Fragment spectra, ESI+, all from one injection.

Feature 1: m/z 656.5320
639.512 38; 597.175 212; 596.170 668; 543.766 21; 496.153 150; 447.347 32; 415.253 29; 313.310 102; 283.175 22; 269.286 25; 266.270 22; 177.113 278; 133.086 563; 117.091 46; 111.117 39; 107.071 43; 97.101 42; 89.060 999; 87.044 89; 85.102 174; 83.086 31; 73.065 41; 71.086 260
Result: [M+NH4]+ of C34H70O10; a weak lead is CCCCCCCCCCCCCCCCOCCOCCOCCOCCOCCOCCOCCOCCOCCO or something close to it. Confidence 0.52. Observed at 904 s.
Fragment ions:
- m/z 313.310 C20H41O2+
- m/z 117.091 C6H13O2+
- m/z 107.071 C4H11O3+
- m/z 97.101 C7H13+
- m/z 87.044 C4H7O2+
- m/z 85.102 C6H13+
- m/z 73.065 C4H9O+
- m/z 71.086 C5H11+
Candidates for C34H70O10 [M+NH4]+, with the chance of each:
- CCCCCCCCCCCCCCCCOCCOCCOCCOCCOCCOCCOCCOCCOCCO, p=40%
- none of these, p=60%

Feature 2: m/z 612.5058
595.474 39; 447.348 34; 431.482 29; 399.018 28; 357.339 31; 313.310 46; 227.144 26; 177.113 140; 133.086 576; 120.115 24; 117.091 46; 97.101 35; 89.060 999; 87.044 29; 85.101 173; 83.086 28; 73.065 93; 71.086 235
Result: [M+NH4]+ of C32H66O9; a weak lead is CCCCCCCCCCCCCCCCOCCOCCOCCOCCOCCOCCOCCOCCO or something close to it. Likely class: Organooxygen compounds. Confidence 0.52. Observed at 905 s.
Fragment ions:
- m/z 313.310 C20H41O2+
- m/z 117.091 C6H13O2+
- m/z 85.101 C6H13+
- m/z 73.065 C4H9O+
- m/z 71.086 C5H11+
Candidates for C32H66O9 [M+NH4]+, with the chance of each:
- CCCCCCCCCCCCCCCCOCCOCCOCCOCCOCCOCCOCCOCCO, p=52%
- none of these, p=48%

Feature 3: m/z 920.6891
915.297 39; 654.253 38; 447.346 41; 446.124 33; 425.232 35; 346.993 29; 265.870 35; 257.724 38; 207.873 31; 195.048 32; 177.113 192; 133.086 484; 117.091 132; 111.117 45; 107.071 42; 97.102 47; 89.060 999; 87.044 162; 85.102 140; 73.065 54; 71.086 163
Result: [M+NH4]+ of C46H94O16; a weak lead is CCCCCCCCCCCCCCCCOCCOCCOCCOCCOCCOCCOCCOCCOCCOCCOCCOCCOCCOCCOCCO or something close to it. Likely class: Organooxygen compounds. Confidence 0.51. Observed at 905 s.
Fragment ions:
- m/z 447.346 C28H47O4+
- m/z 177.113 C8H17O4+
- m/z 133.086 C6H13O3+
- m/z 117.091 C6H13O2+
- m/z 111.117 C8H15+
- m/z 107.071 C4H11O3+
- m/z 97.102 C7H13+
- m/z 89.060 C4H9O2+
- m/z 87.044 C4H7O2+
- m/z 85.102 C6H13+
- m/z 73.065 C4H9O+
- m/z 71.086 C5H11+
Candidates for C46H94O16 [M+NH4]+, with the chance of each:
- CCCCCCCCCCCCCCCCOCCOCCOCCOCCOCCOCCOCCOCCOCCOCCOCCOCCOCCOCCOCCO, p=37%
- none of these, p=63%

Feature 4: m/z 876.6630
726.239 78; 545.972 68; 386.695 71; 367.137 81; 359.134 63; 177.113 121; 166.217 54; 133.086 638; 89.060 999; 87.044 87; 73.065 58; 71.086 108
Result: [M+NH4]+ of C44H90O15; a weak lead is CCCCCCCCCCCCCCCCOCCOCCOCCOCCOCCOCCOCCOCCOCCOCCOCCOCCOCCOCCO or something close to it. Likely class: Organooxygen compounds. Confidence 0.57. Observed at 906 s.
Fragment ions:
- m/z 359.134 C16H23O9+
- m/z 177.113 C8H17O4+
- m/z 133.086 C6H13O3+
- m/z 89.060 C4H9O2+
- m/z 87.044 C4H7O2+
- m/z 73.065 C4H9O+
- m/z 71.086 C5H11+
Candidates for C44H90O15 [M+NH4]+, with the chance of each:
- CCCCCCCCCCCCCCCCOCCOCCOCCOCCOCCOCCOCCOCCOCCOCCOCCOCCOCCOCCO, p=57%
- none of these, p=43%

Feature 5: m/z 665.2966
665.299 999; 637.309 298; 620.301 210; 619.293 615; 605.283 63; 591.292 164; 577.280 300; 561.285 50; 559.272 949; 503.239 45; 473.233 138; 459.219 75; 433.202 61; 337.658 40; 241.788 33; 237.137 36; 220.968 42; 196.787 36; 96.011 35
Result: Neutral losses: CH2O2 to 619.293. Observed at 910 s.

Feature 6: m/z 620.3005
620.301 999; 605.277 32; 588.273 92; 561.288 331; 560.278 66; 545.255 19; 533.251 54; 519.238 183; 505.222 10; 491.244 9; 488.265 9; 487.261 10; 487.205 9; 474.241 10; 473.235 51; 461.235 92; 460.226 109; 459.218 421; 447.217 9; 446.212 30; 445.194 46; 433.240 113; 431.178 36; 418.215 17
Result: Neutral losses: CH4O to 588.273, C2H4O2 to 560.278. Observed at 911 s.

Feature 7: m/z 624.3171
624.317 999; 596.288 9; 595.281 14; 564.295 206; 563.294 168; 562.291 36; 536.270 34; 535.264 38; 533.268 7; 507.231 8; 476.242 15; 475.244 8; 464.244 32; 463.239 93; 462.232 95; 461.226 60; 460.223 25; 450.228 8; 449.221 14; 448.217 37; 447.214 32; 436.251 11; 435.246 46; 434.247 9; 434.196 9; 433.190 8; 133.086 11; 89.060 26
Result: Neutral losses: C2H4O2 to 564.295. Low-mass fragments fit 89.060 C4H9O2+. Observed at 912 s.

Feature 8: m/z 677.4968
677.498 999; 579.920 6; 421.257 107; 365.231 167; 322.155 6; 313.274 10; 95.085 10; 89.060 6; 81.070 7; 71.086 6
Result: Best ion formula, uncertain: C38H70NaO8+. Confidence 0.67. Observed at 918 s.
Fragment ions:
- m/z 677.498 C38H70NaO8+ precursor
- m/z 421.257 C22H38NaO6+
- m/z 365.231 C19H34NaO5+
- m/z 313.274 C19H37O3+
- m/z 95.085 C7H11+
- m/z 81.070 C6H9+

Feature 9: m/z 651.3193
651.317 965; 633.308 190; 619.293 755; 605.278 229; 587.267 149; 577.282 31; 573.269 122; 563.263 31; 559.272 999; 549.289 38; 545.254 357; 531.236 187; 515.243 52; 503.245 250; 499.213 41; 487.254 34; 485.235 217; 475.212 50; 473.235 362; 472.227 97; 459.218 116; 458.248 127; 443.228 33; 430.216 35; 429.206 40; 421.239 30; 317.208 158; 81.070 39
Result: Ion C38H43N4O6+, likely [M+H]+ of C38H42N4O6; structure open. Likely class: Tetrapyrroles and derivatives. Confidence 0.89. Observed at 918 s.
Fragment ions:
- m/z 651.317 C38H43N4O6+ precursor
- m/z 633.308 C38H41N4O5+ (loss of H2O)
- m/z 619.293 C37H39N4O5+ (loss of CH4O)
- m/z 605.278 C36H37N4O5+ (loss of C2H6O)
- m/z 587.267 C36H35N4O4+ (loss of C2H8O2)
- m/z 559.272 C35H35N4O3+ (loss of C3H8O3)
- m/z 545.254 C34H33N4O3+
- m/z 531.236 C30H33N3O6+•
- m/z 499.213 C31H31O6+
- m/z 472.227 C33H30NO2+
- m/z 458.248 C33H32NO+
- m/z 317.208 C15H29N2O5+

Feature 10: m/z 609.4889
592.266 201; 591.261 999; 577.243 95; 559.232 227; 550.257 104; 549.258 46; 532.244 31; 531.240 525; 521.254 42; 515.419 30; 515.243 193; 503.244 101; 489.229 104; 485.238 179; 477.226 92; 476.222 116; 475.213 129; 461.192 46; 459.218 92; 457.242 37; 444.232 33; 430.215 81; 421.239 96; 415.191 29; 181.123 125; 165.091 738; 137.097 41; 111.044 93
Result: Ion formula C40H65O4+; adduct and structure open. This scan alone may not settle the call. Observed at 921 s.

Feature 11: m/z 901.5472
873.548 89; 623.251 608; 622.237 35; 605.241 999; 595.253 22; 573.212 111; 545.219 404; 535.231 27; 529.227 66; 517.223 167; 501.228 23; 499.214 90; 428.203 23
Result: Ion C55H73N4O7+, likely [M+H]+ of C55H72N4O7; structure open. Confidence 0.86. Observed at 924 s.
Fragment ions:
- m/z 623.251 C35H35N4O7+
- m/z 605.241 C35H33N4O6+
- m/z 573.212 C34H29N4O5+
- m/z 545.219 C33H29N4O4+
Candidates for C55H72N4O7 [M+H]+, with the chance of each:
- C=Cc1c(C)c2cc3nc(c4c5[nH]c(cc6nc(cc1[nH]2)C(C=O)=C6CC)c(C)c5C(=O)C4(O)C(=O)OC)C(CCC(=O)OCC=C(C)CCCC(C)CCCC(C)CCCC(C)C)C3C, p=30%
- C=Cc1c(C)c2cc3nc(c4c5[nH]c(cc6nc(cc1[nH]2)C(C=O)=C6CC)c(C)c5C(=O)C4C(=O)OC)C(CCC(=O)OCC=C(C)CCCC(C)CCCC(C)CCCC(C)C)C3(C)O (in silico), p=3%
- none of these, p=67%

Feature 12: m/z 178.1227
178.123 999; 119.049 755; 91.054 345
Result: Ion formula C11H16NO+; adduct and structure open. Confidence 1.00. Observed at 925 s.
Fragment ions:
- m/z 178.123 C11H16NO+ precursor
- m/z 119.049 C8H7O+ (loss of C3H9N)
- m/z 91.054 C7H7+ (loss of C4H9NO)
Candidates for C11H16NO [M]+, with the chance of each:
- trimethyl(phenacyl)azanium, C[N+](C)(C)CC(=O)c1ccccc1, p=28%
- (2-formylphenyl)methyl-trimethylazanium, C[N+](C)(C)Cc1ccccc1C=O, p=18%
- [(E)-2-(4-hydroxyphenyl)ethenyl]-trimethylazanium, C[N+](C)(C)C=Cc1ccc(O)cc1, p=13%
- trimethyl-(4-methylbenzoyl)azanium, Cc1ccc(C(=O)[N+](C)(C)C)cc1, p=5%
- none of these, p=36%

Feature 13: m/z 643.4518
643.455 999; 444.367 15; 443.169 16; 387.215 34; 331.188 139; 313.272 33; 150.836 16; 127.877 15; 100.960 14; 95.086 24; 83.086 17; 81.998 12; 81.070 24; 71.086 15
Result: Best ion formula, uncertain: C37H64NaO7+. Confidence 0.71. Observed at 927 s.
Fragment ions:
- m/z 643.455 C37H64NaO7+ precursor
- m/z 387.215 C21H32NaO5+
- m/z 331.188 C18H28NaO4+
- m/z 95.086 C7H11+
- m/z 83.086 C6H11+
- m/z 81.070 C6H9+
- m/z 71.086 C5H11+

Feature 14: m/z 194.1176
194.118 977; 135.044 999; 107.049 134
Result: Ion formula C11H16NO2+; adduct and structure open. Confidence 0.99. Observed at 928 s.
Fragment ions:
- m/z 194.118 C11H16NO2+ precursor
- m/z 135.044 C8H7O2+ (loss of C3H9N)
- m/z 107.049 C7H7O+ (loss of C4H9NO)

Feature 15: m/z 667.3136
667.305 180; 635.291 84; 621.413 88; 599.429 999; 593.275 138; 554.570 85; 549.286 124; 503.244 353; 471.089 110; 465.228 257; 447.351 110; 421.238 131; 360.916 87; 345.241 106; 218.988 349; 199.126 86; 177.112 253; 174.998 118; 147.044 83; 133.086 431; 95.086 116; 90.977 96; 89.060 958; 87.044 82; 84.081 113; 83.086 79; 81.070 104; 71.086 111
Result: Ion C38H43N4O7+, likely [M+H]+ of C38H42N4O7; structure open. Likely class: Tetrapyrroles and derivatives. This scan alone may not settle the call. Confidence 0.86. Observed at 929 s.
Fragment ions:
- m/z 593.275 C35H37N4O5+ (loss of C3H6O2)
- m/z 345.241 C20H31N3O2+•
- m/z 147.044 C9H7O2+
- m/z 95.086 C7H11+
- m/z 87.044 C4H7O2+
- m/z 84.081 C5H10N+
- m/z 83.086 C6H11+
- m/z 81.070 C6H9+
- m/z 71.086 C5H11+
Candidates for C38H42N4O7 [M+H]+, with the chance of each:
- COC(=O)CCC1=C(C)c2cc3[nH]c(cc4nc(cc5[nH]c(cc1n2)c(C)c5CCC(=O)OC)C(CCC(=O)OC)=C4C)c(C)c3C(C)=O, p=22%
- C=Cc1c2[nH]c(c1C)C=C1N=C(C(=C(O)C(=O)OC)C3=NC(=CC4=NC(=C2)C(C)=C4CC)C(C)=C3C(=O)OC)C(CCC(=O)OCC)C1C, p=10%
- CCC1=C(C)C2=NC1=CC1=C(C)C3=C(O)C(C)(C(=O)OC)C(=C4NC(=CC5=NC(=C2)C(CC(=O)OC)=C5C)C(C)C4CCC(=O)OC)C3=N1, p=6%
- C=Cc1c(C)c2cc3nc(c4c5nc(cc6[nH]c(cc1[nH]2)c(C)c6CC)C(C)=C5C(=O)OC4(O)C(=O)OCC)C(CCC(=O)OCC)C3C, p=3%
- COC(=O)CCC1=C(C)C2=NC1=Cc1[nH]c(c(=C(C)O)c1C)=CC1=NC(=CC3=NC(=C2)C(C)=C3CCC(=O)OC)C(CCC(=O)OC)=C1C, p=3%
- none of these, p=56%

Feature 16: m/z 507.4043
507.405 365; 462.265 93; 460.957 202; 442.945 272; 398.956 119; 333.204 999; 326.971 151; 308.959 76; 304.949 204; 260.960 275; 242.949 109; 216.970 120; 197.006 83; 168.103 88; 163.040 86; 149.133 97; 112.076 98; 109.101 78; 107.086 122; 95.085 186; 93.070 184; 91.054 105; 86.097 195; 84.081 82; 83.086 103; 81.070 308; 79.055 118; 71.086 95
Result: Low-mass fragments fit 168.103 C9H14NO2+, 149.133 C11H17+, 112.076 C6H10NO+, 109.101 C8H13+, 107.086 C8H11+, 95.085 C7H11+, 93.070 C7H9+, 91.054 C7H7+, 86.097 C5H12N+, 84.081 C5H10N+, 83.086 C6H11+, 81.070 C6H9+, 79.055 C6H7+, 71.086 C5H11+. Commonly read as 86.097 (leucine or isoleucine immonium), though other structures fit. Observed at 929 s.

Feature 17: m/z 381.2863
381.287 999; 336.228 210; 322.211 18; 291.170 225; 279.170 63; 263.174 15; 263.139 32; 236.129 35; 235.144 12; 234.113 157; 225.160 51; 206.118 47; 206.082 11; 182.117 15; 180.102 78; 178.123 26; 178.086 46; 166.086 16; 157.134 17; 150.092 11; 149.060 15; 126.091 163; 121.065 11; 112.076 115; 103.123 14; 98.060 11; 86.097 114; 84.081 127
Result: Neutral losses: C2H7N to 336.228. Low-mass fragments fit 157.134 C8H17N2O+, 126.091 C7H12NO+, 112.076 C6H10NO+, 103.123 C5H15N2+, 86.097 C5H12N+, 84.081 C5H10N+. Commonly read as 86.097 (leucine or isoleucine immonium), 84.081 (lysine or pipecolate immonium), though other structures fit. Ranked ion formulas (unconfirmed): C20H37N4O3+ (score 0.14, explains 77%). Observed at 929 s.

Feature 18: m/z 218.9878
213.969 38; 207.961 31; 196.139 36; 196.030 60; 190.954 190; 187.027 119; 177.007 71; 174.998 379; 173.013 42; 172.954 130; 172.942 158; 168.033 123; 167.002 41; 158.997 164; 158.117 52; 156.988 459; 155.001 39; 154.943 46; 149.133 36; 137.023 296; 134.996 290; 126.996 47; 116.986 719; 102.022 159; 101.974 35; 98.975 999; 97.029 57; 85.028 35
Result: Probably not a sample metabolite as such: calcium adduct ion, CaC5H9NO4S+. Confidence 0.63. Observed at 929 s.

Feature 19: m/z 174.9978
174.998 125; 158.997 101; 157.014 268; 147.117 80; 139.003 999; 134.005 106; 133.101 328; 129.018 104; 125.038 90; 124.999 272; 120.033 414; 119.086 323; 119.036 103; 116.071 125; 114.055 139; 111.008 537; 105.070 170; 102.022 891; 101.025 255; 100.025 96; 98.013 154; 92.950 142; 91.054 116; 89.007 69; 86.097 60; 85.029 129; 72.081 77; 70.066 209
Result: No confident match or formula. Observed at 930 s.

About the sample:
Organism listed for the study: Solanum lycopersicum
Mass spectrometer: Q Exactive
Preparation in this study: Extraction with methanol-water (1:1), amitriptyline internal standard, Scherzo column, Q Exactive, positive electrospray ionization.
This injection: material: soil; extract: methanol-water (1:1); method: Scherzo column, positive ESI, Q Exactive
Project: Tomato Endophyte Positive Mode
Keywords: Tomato, Endophyte
